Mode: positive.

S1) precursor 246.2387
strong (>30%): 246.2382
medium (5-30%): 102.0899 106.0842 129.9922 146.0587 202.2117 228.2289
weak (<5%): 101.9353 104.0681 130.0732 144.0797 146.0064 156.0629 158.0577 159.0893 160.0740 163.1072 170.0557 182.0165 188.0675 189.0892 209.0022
Losses from the precursor: H2O to 228.2289. Elutes at 6.9 min. CE 17.

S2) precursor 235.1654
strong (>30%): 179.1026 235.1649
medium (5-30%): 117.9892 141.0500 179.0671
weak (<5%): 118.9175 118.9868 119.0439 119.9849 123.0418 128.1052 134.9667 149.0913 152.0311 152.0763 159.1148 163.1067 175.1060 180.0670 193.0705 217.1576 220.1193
Losses from the precursor: C4H8 to 179.1026. A weak lead: FA 11:1 ethyl ester, C13H24O2, [M+Na]+. Elutes at 6.8 min. CE 16.

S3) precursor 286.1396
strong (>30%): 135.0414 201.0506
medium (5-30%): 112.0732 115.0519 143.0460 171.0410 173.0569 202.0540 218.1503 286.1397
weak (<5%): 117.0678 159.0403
Tentative composition C15H21NNaO3+. This ion alone may not settle the call. Elutes at 6.8 min. CE 20.

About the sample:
Organism or sample type: Homo sapiens
MS platform: Agilent 6550 QTOF
Clinical group: unexplained infertility
Material: follicular fluid
Method: RPLC positive mode
This injection: fertility status: UI; sample source: Follicular fluid
Project: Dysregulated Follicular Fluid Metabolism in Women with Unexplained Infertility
